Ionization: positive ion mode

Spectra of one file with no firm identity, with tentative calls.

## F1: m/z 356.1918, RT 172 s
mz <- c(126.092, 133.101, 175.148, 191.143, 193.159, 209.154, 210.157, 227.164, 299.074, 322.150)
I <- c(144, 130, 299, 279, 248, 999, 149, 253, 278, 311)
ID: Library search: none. No formula scored well. Low-mass fragments fit 133.101 C10H13+.

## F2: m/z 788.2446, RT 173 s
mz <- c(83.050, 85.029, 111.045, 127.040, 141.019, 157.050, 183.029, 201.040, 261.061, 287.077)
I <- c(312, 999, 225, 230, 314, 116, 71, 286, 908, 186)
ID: Ion C30H46NO23+, likely [M+NH4]+ of C30H42O23; structure open. Confidence 0.85.
Peak formulas, by exact mass: 83.050 = C5H7O+; 85.029 = C4H5O2+; 111.045 = C6H7O2+; 127.040 = C6H7O3+; 141.019 = C6H5O4+; 157.050 = C7H9O4+; 183.029 = C8H7O5+; 201.040 = C8H9O6+; 261.061 = C10H13O8+; 287.077 = C12H15O8+

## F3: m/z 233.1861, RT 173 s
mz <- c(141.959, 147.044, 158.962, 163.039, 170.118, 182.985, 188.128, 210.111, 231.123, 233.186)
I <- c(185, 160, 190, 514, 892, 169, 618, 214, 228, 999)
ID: Best ion formula, uncertain: C11H25N2O3+. This spectrum alone may not be enough to confirm it. Confidence 0.81.
Possible structures for C11H21NO3 [M+NH4]+ (probability): 0.06 CN(C)C(=O)CCCCCCCC(=O)O (in silico); 0.04 ethyl 9-amino-9-oxononanoate, CCOC(=O)CCCCCCCC(N)=O; 0.90 something else
Peak formulas, by exact mass: 170.118 = C9H16NO2+; 188.128 = C9H18NO3+; 233.186 = precursor

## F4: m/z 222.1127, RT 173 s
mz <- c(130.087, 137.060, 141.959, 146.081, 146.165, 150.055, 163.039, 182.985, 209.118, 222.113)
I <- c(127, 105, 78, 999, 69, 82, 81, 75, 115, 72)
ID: Best ion formula, uncertain: C12H16NO3+. Confidence 0.64.
Peak formulas, by exact mass: 130.087 = C6H12NO2+; 137.060 = C8H9O2+; 146.081 = C6H12NO3+; 150.055 = C8H8NO2+; 163.039 = C9H7O3+; 222.113 = precursor

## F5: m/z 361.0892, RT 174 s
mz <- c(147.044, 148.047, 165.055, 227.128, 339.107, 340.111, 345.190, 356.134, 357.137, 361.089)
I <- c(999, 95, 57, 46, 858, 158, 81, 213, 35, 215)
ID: The ion is C16H18NaO8+. Another ion of the same compound would help confirm this. Much of the strong signal is not assigned to this ion.

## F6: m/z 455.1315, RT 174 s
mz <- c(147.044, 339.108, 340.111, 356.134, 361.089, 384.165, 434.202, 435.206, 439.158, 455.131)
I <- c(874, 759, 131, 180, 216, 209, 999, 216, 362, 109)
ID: Best ion formula, uncertain: C22H24NaO9+.

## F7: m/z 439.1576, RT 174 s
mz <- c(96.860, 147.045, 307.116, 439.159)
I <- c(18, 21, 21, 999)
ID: Best ion formula, uncertain: C19H28NaO10+. Confidence 0.76.
Peak formulas, by exact mass: 147.045 = C9H7O2+; 307.116 = C14H20NaO6+; 439.159 = precursor

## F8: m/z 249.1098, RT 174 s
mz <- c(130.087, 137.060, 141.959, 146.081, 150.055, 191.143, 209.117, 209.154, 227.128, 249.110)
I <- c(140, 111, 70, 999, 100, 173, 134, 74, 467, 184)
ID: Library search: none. No formula scored well. Low-mass fragments fit 146.081 C6H12NO3+.
